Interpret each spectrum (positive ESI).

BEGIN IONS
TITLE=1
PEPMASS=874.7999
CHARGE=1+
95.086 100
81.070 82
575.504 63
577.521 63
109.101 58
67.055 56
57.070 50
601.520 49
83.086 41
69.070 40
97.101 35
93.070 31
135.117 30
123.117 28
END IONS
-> By mass alone: 135.117 C10H15+, 123.117 C9H15+, 109.101 C8H13+, 97.101 C7H13+, 95.086 C7H11+, 93.070 C7H9+, 83.086 C6H11+, 81.070 C6H9+, 69.070 C5H9+, 67.055 C5H7+, 57.070 C4H9+. No confident formula. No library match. Retention 7.4 min.

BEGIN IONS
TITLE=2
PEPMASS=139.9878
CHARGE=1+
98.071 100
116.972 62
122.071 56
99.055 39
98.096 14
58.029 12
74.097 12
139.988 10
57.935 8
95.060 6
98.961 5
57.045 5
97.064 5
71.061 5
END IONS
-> Reads as inorganic or metal-containing ion. This scan alone may not settle the call. Confidence 0.78. Retention 7.4 min.

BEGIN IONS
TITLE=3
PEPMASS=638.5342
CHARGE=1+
195.102 100 C11H15O3+
87.044 66 C4H7O2+
167.107 49 C10H15O2+
151.112 28 C10H15O+
59.050 28 C3H7O+
277.180 27 C17H25O3+
125.096 26
153.091 24 C9H13O2+
295.190 23 C17H27O4+
149.096 18 C10H13O+
183.102 16 C10H15O3+
133.101 15
177.091 14 C11H13O2+
259.169 14 C17H23O2+
END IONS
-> Best ion formula, uncertain: C38H72NO6+. Confidence 0.56. Retention 7.4 min.

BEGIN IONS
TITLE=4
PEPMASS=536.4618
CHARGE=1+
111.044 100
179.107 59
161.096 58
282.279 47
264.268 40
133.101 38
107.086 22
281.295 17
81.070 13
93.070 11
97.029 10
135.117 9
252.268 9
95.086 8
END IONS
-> By mass alone: 135.117 C10H15+, 111.044 C6H7O2+, 107.086 C8H11+, 97.029 C5H5O2+, 95.086 C7H11+, 93.070 C7H9+, 81.070 C6H9+. No confident formula. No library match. Retention 7.4 min.

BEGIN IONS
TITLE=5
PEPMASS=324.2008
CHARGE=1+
87.044 100 C4H7O2+
59.050 12 C3H7O+
83.086 2
END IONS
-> Ion C14H30NO7+, likely [M+NH4]+ of C14H26O7; structure open. Confidence 0.74. Retention 7.4 min.

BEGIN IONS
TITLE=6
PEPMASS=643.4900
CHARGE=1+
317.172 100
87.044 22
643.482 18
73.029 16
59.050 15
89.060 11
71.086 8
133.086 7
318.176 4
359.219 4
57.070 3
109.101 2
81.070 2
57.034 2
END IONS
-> By mass alone: 89.060 C4H9O2+, 87.044 C4H7O2+, 73.029 C3H5O2+, 71.086 C5H11+, 59.050 C3H7O+. Ranked ion formulas (unconfirmed): C35H67N2O8+ (score 0.24, explains 83%). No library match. Retention 7.4 min.

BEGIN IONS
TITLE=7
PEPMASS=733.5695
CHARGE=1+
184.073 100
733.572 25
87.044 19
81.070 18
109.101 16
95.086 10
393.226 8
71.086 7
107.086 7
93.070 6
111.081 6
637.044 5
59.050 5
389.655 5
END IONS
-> By mass alone: 111.081 C7H11O+, 109.101 C8H13+, 107.086 C8H11+, 95.086 C7H11+, 93.070 C7H9+, 87.044 C4H7O2+, 81.070 C6H9+, 71.086 C5H11+, 59.050 C3H7O+. No confident formula. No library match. Retention 7.4 min.

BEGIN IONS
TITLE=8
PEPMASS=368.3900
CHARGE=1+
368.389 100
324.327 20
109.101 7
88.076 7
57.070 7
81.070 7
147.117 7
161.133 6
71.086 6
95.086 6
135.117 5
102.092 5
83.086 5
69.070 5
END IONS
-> Ranked ion formulas (unconfirmed): C24H50NO+ (score 0.56, explains 96%). The first would be C24H49NO as [M+H]+. If C24H50NO+: assigned ions: 324.327 C21H42NO+, 135.117 C10H15+, 109.101 C8H13+, 102.092 C5H12NO+, 95.086 C7H11+, 88.076 C4H10NO+, 83.086 C6H11+, 81.070 C6H9+, 71.086 C5H11+, 69.070 C5H9+, 57.070 C4H9+. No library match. Retention 7.4 min.

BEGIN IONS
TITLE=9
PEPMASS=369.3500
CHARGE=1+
324.326 100
147.117 88 C11H15+
369.351 85 C27H45+ precursor
161.133 81 C12H17+
109.101 67 C8H13+
135.117 55 C10H15+
95.086 55 C7H11+
81.070 49 C6H9+
175.148 38 C13H19+
83.086 33 C6H11+
123.117 32 C9H15+
69.070 28 C5H9+
71.086 28 C5H11+
133.101 26
END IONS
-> The ion is C27H45+. Class: Steroids and steroid derivatives. Confidence 1.00. Retention 7.4 min.
Candidates, with the chance of each: Cholesterol, CC(C)CCCC(C)C1CCC2C3CC=C4CC(O)CCC4(C)C3CCC12C as [M+H-H2O]+ (0.29); 5-beta-cholestan-3-beta,6-beta-diol, CC(C)CCCC(C)C1CCC2C3CC(O)C4CC(O)CCC4(C)C3CCC12C as [M+H-2H2O]+ (0.10); CC(C)CCCC(C)C1CCC2C3CCC4CC(O)CC(O)C4(C)C3CCC12C as [M+H-2H2O]+ (0.05); 5beta-cholestane-3alpha,7alpha-diol, CC(C)CCCC(C)C1CCC2C3C(O)CC4CC(O)CCC4(C)C3CCC12C as [M+H-2H2O]+ (0.04); 5alpha-Hydroxycholesterol, CC(C)CCCC(C)C1CCC2C3CCC4(O)CC(O)CCC4(C)C3CCC12C as [M+H-2H2O]+ (0.03); other (0.49)

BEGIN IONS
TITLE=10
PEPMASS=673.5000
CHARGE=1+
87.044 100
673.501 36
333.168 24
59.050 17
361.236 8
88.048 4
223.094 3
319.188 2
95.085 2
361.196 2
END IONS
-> By mass alone: 87.044 C4H7O2+, 59.050 C3H7O+. Ranked ion formulas (unconfirmed): C39H70NaO7+ (score 0.16, explains 78%). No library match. Retention 7.4 min.

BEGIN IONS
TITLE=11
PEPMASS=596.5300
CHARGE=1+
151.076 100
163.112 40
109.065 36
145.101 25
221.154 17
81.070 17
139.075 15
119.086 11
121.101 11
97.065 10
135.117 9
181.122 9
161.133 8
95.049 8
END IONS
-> By mass alone: 163.112 C11H15O+, 161.133 C12H17+, 145.101 C11H13+, 135.117 C10H15+, 119.086 C9H11+, 109.065 C7H9O+, 95.049 C6H7O+, 81.070 C6H9+. No confident formula. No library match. Retention 7.4 min.

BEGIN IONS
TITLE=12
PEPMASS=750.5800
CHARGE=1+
87.044 100 C4H7O2+
59.050 58 C3H7O+
81.070 28 C6H9+
95.086 25 C7H11+
93.070 25 C7H9+
311.294 16 C20H39O2+
69.070 15 C5H9+
83.086 14 C6H11+
97.101 11 C7H13+
165.091 10 C10H13O2+
109.101 10 C8H13+
117.091 9 C6H13O2+
57.071 9 C4H9+
151.113 9 C10H15O+
END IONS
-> Best ion formula, uncertain: C44H81NO6P+. This ion alone may not settle the call. Confidence 0.71. Retention 7.5 min.

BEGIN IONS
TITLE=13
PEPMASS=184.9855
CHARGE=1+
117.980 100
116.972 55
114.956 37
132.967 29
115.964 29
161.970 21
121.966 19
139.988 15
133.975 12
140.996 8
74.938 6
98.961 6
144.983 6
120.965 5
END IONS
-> Reads as inorganic or metal-containing ion. Confidence 0.80. Retention 7.5 min.

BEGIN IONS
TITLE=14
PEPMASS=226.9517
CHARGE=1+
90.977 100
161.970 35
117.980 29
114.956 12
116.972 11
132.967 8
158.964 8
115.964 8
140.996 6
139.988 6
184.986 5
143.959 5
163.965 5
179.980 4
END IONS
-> Reads as inorganic or metal-containing ion. Confidence 0.80. Retention 7.5 min.

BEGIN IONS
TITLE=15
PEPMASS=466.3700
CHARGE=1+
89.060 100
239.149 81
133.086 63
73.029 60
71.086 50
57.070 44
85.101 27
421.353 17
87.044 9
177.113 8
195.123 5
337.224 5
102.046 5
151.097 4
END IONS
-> By mass alone: 89.060 C4H9O2+, 87.044 C4H7O2+, 85.101 C6H13+, 73.029 C3H5O2+, 71.086 C5H11+, 57.070 C4H9+. Possible markers: 89.060 (polyethylene glycol unit). No confident formula. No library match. Retention 7.5 min.

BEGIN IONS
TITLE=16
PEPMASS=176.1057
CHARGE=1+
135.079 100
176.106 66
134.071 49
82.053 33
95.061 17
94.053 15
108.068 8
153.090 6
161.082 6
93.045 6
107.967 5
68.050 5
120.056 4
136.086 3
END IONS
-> No confident formula. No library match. Retention 7.6 min.

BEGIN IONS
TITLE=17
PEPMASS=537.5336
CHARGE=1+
282.279 100 C18H36NO+
281.295 35 C18H37N2+
299.305 29 C18H39N2O+
283.283 5
537.528 4
264.268 2
END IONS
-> [M+H]+ of C34H68N2O2; a weak lead is N-[2-(hexadecanoylamino)ethyl]hexadecanamide, CCCCCCCCCCCCCCCC(=O)NCCNC(=O)CCCCCCCCCCCCCCC or something close to it. Class: Fatty Acyls. Confidence 0.68. Retention 7.6 min.
Candidates for C34H68N2O2 [M+H]+, with the chance of each: N-[2-(hexadecanoylamino)ethyl]hexadecanamide, CCCCCCCCCCCCCCCC(=O)NCCNC(=O)CCCCCCCCCCCCCCC (0.68); other (0.32)

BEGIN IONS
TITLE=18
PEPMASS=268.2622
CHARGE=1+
90.977 100
268.264 83 C17H34NO+ precursor
69.070 31 C5H9+
226.253 29 C15H32N+ loss of C2H2O
73.029 27
83.086 26 C6H11+
158.964 23
60.045 21 C2H6NO+
97.101 21 C7H13+
57.071 17 C4H9+
111.117 11 C8H15+
71.086 7 C5H11+
55.055 6 C4H7+
89.060 5
END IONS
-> Best ion formula, uncertain: C17H34NO+. Confidence 0.80. Retention 7.6 min.
Candidates for C17H33NO [M+H]+, with the chance of each: N-[(E)-pentadec-2-enyl]acetamide, CCCCCCCCCCCCC=CCNC(C)=O (0.37); other (0.63)

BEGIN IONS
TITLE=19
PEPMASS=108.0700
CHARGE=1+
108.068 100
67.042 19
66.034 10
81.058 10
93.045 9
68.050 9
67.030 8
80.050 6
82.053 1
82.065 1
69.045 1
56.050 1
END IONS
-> By mass alone: 93.045 C5H5N2+, 80.050 C5H6N+, 68.050 C4H6N+, 67.030 C3H3N2+, 66.034 C4H4N+. No confident formula. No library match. Retention 7.6 min.

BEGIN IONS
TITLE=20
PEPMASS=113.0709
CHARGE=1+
83.061 100 C4H7N2+ loss of CH2O
113.071 25 C5H9N2O+ precursor
54.034 12 C3H4N+ loss of C2H5NO
70.066 11 C4H8N+ loss of HNCO
71.061 11 C3H7N2+ loss of C2H2O
69.045 9 C3H5N2+ loss of C2H4O
96.081 7
95.060 7 C5H7N2+ loss of H2O
72.081 6
98.007 3
85.076 3
89.002 3
60.045 3
58.066 2
END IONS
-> Ion C5H9N2O+, likely [M+H]+ of C5H8N2O; structure open. Confidence 0.77. Retention 7.6 min.

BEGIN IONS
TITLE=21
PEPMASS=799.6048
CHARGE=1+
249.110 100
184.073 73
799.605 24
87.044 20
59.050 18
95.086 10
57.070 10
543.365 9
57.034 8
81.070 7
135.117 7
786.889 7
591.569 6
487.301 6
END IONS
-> By mass alone: 135.117 C10H15+, 95.086 C7H11+, 87.044 C4H7O2+, 81.070 C6H9+, 59.050 C3H7O+, 57.070 C4H9+, 57.034 C3H5O+. No confident formula. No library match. Retention 7.6 min.

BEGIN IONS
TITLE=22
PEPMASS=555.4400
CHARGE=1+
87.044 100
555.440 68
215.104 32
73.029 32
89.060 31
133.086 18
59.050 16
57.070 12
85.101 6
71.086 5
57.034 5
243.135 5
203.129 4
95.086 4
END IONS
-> By mass alone: 89.060 C4H9O2+, 87.044 C4H7O2+, 85.101 C6H13+, 73.029 C3H5O2+, 59.050 C3H7O+, 57.070 C4H9+. Possible markers: 89.060 (polyethylene glycol unit). No confident formula. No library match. Retention 7.6 min.

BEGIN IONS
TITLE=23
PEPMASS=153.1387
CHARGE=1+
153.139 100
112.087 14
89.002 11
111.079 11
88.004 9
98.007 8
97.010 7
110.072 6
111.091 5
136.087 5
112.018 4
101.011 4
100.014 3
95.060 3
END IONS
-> The ion is C9H17N2+. This scan alone may not settle the call. Retention 7.6 min.

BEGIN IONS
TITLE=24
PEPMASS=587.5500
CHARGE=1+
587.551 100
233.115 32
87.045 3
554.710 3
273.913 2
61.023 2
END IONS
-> The ion is C36H72N2NaO2+. This ion alone may not settle the call. Retention 7.6 min.

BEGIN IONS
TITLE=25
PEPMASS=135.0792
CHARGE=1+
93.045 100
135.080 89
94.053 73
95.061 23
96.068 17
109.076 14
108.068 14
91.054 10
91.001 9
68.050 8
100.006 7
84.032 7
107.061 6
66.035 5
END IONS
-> Mass differences fit HCN to 108.068. By mass alone: 107.061 C6H7N2+, 95.061 C5H7N2+, 93.045 C5H5N2+, 91.054 C7H7+, 68.050 C4H6N+. No confident formula. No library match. Retention 7.6 min.

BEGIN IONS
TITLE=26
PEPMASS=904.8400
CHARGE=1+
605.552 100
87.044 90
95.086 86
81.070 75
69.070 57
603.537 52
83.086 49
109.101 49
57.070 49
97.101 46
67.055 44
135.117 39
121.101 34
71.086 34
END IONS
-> By mass alone: 135.117 C10H15+, 109.101 C8H13+, 97.101 C7H13+, 95.086 C7H11+, 87.044 C4H7O2+, 83.086 C6H11+, 81.070 C6H9+, 71.086 C5H11+, 69.070 C5H9+, 67.055 C5H7+, 57.070 C4H9+. No confident formula. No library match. Retention 7.6 min.

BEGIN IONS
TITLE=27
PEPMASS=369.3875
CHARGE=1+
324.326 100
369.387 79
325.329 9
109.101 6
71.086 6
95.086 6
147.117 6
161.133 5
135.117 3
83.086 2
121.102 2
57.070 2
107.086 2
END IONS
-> By mass alone: 161.133 C12H17+, 147.117 C11H15+, 109.101 C8H13+, 95.086 C7H11+, 71.086 C5H11+. No confident formula. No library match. Retention 7.6 min.

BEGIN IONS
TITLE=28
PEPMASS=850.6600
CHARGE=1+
184.074 100
86.097 18 C5H12N+
146.982 16 C2H5NaO4P+
850.666 11 C48H94NNaO7P+ precursor
57.070 11 C4H9+
95.086 11 C7H11+
81.070 9 C6H9+
109.101 8 C8H13+
83.086 7 C6H11+
85.101 5 C6H13+
577.513 5
71.086 4 C5H11+
125.000 4
67.055 4
END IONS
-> Best ion formula, uncertain: C48H94NNaO7P+. Class: Glycerophospholipids. Confidence 0.78. Retention 7.6 min.

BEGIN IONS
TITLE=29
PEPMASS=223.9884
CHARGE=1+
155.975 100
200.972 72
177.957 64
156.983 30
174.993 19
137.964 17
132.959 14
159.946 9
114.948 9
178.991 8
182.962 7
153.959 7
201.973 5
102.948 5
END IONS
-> Reads as inorganic or metal-containing ion. Confidence 0.80. Retention 7.7 min.

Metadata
Sample origin: Homo sapiens
Acquired on: Q Exactive
Run details: method: C18 positive ESI, Q Exactive; extract: ethanol-water (9:1); clinical group: healthy; material: nasal cavity
Title: Amerindians UrbanizationGradient
Keywords: feces, urine, skin, urban
Repository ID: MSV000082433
